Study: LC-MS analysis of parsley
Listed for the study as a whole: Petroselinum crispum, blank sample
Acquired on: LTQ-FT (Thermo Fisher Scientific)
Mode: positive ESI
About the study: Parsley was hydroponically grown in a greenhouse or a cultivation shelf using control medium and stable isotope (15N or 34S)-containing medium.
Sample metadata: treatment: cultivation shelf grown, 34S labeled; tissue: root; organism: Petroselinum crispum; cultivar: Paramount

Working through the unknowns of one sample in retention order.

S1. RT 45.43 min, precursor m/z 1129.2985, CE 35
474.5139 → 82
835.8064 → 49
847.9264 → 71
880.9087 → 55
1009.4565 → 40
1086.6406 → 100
Best ion formula, uncertain: C52H57O28+. This ion alone may not settle the call. Some main peaks are unassigned, so the spectrum may be mixed.

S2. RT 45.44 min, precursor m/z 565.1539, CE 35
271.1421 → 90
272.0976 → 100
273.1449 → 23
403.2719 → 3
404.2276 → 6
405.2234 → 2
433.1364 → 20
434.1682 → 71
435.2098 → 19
Best ion formula, uncertain: C26H29O14+. This scan alone may not settle the call. Some main peaks are unassigned, so the spectrum may be mixed.

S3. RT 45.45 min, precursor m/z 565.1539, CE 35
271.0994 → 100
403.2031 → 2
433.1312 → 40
Best ion formula, uncertain: C26H29O14+. This scan alone may not settle the call. Some main peaks are unassigned, so the spectrum may be mixed.

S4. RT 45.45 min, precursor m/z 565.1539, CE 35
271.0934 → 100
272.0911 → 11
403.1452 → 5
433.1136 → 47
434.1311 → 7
Best ion formula, uncertain: C26H29O14+. This scan alone may not settle the call. Some main peaks are unassigned, so the spectrum may be mixed.

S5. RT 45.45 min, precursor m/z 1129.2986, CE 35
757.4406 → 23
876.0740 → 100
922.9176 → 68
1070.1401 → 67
Best ion formula, uncertain: C52H57O28+. This ion alone may not settle the call. Some main peaks are unassigned, so the spectrum may be mixed.

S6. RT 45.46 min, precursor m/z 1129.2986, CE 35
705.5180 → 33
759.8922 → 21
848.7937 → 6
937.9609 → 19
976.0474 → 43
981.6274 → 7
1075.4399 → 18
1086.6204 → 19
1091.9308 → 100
Best ion formula, uncertain: C52H57O28+. This ion alone may not settle the call. Some main peaks are unassigned, so the spectrum may be mixed.

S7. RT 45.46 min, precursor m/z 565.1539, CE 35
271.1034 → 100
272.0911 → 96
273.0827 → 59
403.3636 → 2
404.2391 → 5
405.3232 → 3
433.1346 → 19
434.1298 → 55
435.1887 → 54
Best ion formula, uncertain: C26H29O14+. This scan alone may not settle the call.

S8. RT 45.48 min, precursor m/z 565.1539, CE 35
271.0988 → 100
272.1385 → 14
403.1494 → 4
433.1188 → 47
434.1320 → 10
Best ion formula, uncertain: C26H29O14+. This scan alone may not settle the call.

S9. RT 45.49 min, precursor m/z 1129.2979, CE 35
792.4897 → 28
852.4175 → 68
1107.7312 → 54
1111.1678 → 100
Best ion formula, uncertain: C52H57O28+. This ion alone may not settle the call. Some main peaks are unassigned, so the spectrum may be mixed.

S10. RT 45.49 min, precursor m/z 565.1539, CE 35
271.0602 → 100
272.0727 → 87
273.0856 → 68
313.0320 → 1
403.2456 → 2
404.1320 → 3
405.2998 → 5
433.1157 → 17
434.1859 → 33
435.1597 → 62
Best ion formula, uncertain: C23H29N6O7S2+.
Fragment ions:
  272.0727 = C7H18N3O4S2+
  434.1859 = C20H28N5O4S+

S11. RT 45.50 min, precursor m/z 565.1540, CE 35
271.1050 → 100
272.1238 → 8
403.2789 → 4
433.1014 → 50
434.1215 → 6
Best ion formula, uncertain: C26H29O14+. This scan alone may not settle the call.

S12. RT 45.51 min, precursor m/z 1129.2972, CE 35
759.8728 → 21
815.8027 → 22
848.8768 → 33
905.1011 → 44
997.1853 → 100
Best ion formula, uncertain: C52H57O28+. This ion alone may not settle the call. Some main peaks are unassigned, so the spectrum may be mixed.

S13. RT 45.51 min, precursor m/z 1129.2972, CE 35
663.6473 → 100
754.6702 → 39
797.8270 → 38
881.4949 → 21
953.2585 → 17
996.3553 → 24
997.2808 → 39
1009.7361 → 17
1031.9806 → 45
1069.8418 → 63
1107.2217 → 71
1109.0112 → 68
Best ion formula, uncertain: C52H57O28+. This ion alone may not settle the call. Some main peaks are unassigned, so the spectrum may be mixed.

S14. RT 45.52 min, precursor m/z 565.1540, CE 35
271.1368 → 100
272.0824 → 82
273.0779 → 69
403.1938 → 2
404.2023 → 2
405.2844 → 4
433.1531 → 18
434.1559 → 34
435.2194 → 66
Composition C26H29O14+; not identified further. This scan alone may not settle the call.

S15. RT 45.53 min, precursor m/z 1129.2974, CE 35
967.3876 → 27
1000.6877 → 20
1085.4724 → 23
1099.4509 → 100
Best ion formula, uncertain: C52H57O28+. This ion alone may not settle the call.

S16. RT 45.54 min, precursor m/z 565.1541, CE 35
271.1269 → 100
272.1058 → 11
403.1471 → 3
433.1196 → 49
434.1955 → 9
Composition C26H29O14+; not identified further. This scan alone may not settle the call. Some main peaks are unassigned, so the spectrum may be mixed.

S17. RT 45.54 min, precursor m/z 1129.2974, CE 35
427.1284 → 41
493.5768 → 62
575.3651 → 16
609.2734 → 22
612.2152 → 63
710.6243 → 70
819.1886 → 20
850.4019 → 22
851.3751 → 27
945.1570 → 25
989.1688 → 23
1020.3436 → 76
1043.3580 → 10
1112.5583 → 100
Best ion formula, uncertain: C52H57O28+. This ion alone may not settle the call. Some main peaks are unassigned, so the spectrum may be mixed.

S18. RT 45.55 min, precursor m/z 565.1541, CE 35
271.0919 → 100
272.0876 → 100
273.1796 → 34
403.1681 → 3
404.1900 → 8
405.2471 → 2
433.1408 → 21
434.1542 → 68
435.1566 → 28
Best ion formula, uncertain: C26H29O14+. This scan alone may not settle the call. Some main peaks are unassigned, so the spectrum may be mixed.

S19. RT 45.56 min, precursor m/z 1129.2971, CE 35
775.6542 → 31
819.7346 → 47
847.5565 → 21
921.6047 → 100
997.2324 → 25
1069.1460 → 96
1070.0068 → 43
Best ion formula, uncertain: C52H57O28+. This ion alone may not settle the call. Some main peaks are unassigned, so the spectrum may be mixed.
